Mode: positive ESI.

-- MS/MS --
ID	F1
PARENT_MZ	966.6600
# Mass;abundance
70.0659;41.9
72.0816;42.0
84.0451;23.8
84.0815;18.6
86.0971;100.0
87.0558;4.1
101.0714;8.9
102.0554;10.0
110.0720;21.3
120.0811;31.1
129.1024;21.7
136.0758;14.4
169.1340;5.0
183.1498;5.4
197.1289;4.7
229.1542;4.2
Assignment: Low-mass fragments fit 102.0554 C4H8NO2+, 101.0714 C4H9N2O+, 86.0971 C5H12N+, 84.0815 C5H10N+, 84.0451 C4H6NO+, 72.0816 C4H10N+, 70.0659 C4H8N+. Retention time: 10.5 min.

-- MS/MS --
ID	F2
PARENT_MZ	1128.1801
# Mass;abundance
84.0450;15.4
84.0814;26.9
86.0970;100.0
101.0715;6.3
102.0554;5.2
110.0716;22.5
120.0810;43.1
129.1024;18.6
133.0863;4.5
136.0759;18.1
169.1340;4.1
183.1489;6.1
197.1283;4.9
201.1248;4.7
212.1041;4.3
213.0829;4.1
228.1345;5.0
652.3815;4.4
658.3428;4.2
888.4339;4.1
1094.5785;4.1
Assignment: Low-mass fragments fit 110.0716 C5H8N3+, 102.0554 C4H8NO2+, 101.0715 C4H9N2O+, 86.0970 C5H12N+, 84.0814 C5H10N+, 84.0450 C4H6NO+. Retention time: 10.5 min.

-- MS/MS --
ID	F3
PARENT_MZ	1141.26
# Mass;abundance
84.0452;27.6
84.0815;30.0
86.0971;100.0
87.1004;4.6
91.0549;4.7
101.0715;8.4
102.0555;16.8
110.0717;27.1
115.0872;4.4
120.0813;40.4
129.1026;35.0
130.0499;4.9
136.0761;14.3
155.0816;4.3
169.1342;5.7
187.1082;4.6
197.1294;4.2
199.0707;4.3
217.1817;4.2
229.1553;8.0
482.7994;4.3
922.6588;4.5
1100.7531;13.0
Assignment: Low-mass fragments fit 169.1342 C9H17N2O+, 136.0761 C8H10NO+, 110.0717 C5H8N3+, 102.0555 C4H8NO2+, 101.0715 C4H9N2O+, 86.0971 C5H12N+, 84.0815 C5H10N+, 84.0452 C4H6NO+. Retention time: 10.4 min.

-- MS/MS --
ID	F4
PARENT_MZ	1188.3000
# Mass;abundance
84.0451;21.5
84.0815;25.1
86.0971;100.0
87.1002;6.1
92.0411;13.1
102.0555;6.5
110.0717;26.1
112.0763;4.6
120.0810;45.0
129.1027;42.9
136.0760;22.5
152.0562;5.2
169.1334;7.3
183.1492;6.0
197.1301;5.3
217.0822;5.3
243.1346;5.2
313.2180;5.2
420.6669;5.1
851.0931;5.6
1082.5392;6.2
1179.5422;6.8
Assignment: Low-mass fragments fit 136.0760 C8H10NO+, 110.0717 C5H8N3+, 102.0555 C4H8NO2+, 86.0971 C5H12N+, 84.0815 C5H10N+, 84.0451 C4H6NO+. Retention time: 10.5 min.

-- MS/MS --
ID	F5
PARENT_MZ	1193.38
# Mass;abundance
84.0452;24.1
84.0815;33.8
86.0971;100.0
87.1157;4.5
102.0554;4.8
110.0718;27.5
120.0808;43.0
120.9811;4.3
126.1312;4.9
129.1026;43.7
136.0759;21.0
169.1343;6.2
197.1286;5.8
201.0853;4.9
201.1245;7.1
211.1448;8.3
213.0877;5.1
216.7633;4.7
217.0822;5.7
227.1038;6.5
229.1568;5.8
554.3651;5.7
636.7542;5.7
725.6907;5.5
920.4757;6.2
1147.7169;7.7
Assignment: Low-mass fragments fit 169.1343 C9H17N2O+, 136.0759 C8H10NO+, 86.0971 C5H12N+, 84.0815 C5H10N+, 84.0452 C4H6NO+. Retention time: 10.4 min.

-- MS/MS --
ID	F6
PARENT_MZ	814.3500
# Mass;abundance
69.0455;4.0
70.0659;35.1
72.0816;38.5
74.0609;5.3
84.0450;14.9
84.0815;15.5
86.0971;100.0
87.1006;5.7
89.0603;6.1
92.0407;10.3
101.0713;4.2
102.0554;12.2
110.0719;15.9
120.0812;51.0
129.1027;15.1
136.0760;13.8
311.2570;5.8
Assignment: Low-mass fragments fit 136.0760 C8H10NO+, 102.0554 C4H8NO2+, 89.0603 C4H9O2+, 86.0971 C5H12N+, 84.0815 C5H10N+, 84.0450 C4H6NO+, 74.0609 C3H8NO+, 72.0816 C4H10N+, 70.0659 C4H8N+. Retention time: 10.5 min.

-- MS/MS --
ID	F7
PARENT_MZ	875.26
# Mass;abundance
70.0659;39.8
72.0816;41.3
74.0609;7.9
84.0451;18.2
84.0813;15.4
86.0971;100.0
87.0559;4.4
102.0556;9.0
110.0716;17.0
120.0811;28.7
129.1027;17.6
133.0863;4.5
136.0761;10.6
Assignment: Low-mass fragments fit 136.0761 C8H10NO+, 110.0716 C5H8N3+, 102.0556 C4H8NO2+, 86.0971 C5H12N+, 84.0813 C5H10N+, 84.0451 C4H6NO+, 74.0609 C3H8NO+, 72.0816 C4H10N+, 70.0659 C4H8N+. Retention time: 10.4 min.

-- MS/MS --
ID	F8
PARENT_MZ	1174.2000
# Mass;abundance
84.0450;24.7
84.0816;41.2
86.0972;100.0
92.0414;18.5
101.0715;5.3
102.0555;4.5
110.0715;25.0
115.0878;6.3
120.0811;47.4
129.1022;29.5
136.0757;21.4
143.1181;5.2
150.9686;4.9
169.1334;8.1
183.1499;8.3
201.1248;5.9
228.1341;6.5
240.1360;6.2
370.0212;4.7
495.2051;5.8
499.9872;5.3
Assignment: Low-mass fragments fit 110.0715 C5H8N3+, 101.0715 C4H9N2O+, 86.0972 C5H12N+, 84.0816 C5H10N+, 84.0450 C4H6NO+. Retention time: 10.5 min.

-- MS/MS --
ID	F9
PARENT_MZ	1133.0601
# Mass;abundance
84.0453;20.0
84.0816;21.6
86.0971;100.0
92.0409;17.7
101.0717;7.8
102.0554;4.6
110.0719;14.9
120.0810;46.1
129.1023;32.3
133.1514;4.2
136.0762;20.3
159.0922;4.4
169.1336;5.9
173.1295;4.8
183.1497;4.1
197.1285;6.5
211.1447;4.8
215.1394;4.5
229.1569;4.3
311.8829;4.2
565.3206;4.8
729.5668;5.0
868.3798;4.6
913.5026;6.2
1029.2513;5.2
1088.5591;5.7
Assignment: Low-mass fragments fit 136.0762 C8H10NO+, 101.0717 C4H9N2O+, 86.0971 C5H12N+, 84.0816 C5H10N+, 84.0453 C4H6NO+. Retention time: 10.5 min.

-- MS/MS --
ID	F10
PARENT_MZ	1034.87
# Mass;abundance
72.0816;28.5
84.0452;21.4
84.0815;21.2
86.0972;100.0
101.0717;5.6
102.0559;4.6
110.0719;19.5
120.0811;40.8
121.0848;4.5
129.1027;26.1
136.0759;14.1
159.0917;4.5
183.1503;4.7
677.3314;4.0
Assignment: Low-mass fragments fit 136.0759 C8H10NO+, 101.0717 C4H9N2O+, 86.0972 C5H12N+, 84.0815 C5H10N+, 84.0452 C4H6NO+, 72.0816 C4H10N+. Retention time: 10.4 min.

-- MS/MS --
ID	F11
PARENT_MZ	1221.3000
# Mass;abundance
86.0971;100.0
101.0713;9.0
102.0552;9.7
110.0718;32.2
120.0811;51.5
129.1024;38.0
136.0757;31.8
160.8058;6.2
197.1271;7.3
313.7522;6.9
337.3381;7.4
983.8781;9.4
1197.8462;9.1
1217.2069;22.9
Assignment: Low-mass fragments fit 110.0718 C5H8N3+, 102.0552 C4H8NO2+, 101.0713 C4H9N2O+, 86.0971 C5H12N+. Retention time: 10.5 min.

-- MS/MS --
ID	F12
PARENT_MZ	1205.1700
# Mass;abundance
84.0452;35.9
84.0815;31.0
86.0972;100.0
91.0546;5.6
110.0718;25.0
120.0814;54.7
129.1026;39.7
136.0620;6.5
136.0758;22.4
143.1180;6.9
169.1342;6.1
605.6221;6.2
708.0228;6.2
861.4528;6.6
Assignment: Low-mass fragments fit 169.1342 C9H17N2O+, 136.0620 C5H6N5+, 91.0546 C7H7+, 86.0972 C5H12N+, 84.0815 C5H10N+, 84.0452 C4H6NO+. Retention time: 10.4 min.

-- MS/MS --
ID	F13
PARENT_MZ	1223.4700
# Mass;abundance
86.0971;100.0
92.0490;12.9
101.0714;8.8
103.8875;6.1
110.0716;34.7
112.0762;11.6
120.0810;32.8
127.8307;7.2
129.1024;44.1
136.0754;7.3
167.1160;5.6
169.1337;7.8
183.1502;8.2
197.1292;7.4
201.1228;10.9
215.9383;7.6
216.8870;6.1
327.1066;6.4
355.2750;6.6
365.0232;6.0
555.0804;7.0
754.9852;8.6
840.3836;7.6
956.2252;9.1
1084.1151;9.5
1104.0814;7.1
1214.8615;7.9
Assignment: Low-mass fragments fit 112.0762 C6H10NO+, 110.0716 C5H8N3+, 101.0714 C4H9N2O+, 92.0490 C6H6N+, 86.0971 C5H12N+. Retention time: 10.5 min.

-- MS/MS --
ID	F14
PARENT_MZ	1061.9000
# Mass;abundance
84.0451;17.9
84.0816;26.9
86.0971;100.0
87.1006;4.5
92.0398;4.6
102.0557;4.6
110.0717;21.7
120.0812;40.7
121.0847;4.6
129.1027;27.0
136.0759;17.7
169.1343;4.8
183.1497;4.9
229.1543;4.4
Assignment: Low-mass fragments fit 110.0717 C5H8N3+, 86.0971 C5H12N+, 84.0816 C5H10N+, 84.0451 C4H6NO+. Retention time: 10.4 min.

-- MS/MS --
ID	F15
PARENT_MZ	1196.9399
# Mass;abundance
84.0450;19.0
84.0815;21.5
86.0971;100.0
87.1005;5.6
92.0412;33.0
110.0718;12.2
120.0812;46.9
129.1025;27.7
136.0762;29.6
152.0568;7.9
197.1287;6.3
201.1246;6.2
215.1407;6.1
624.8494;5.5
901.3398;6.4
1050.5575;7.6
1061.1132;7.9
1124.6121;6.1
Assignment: Low-mass fragments fit 136.0762 C8H10NO+, 86.0971 C5H12N+, 84.0815 C5H10N+, 84.0450 C4H6NO+. Retention time: 10.5 min.

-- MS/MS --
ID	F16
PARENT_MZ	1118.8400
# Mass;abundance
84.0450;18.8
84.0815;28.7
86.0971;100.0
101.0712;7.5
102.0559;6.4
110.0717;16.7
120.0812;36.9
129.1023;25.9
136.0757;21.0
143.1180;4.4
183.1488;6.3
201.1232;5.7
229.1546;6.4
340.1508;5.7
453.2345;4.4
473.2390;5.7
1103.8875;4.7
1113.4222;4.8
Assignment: Low-mass fragments fit 110.0717 C5H8N3+, 102.0559 C4H8NO2+, 101.0712 C4H9N2O+, 86.0971 C5H12N+, 84.0815 C5H10N+, 84.0450 C4H6NO+. Retention time: 10.4 min.

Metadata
Organism or sample type: Nostoc punctiforme
MS platform: Q Exactive
Preparation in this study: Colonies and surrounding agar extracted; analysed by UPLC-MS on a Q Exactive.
Strain: ATCC 29133 (PCC 73102)
Genotype: pks2 knockout
Project: Nostoc punctiforme ATCC 29133
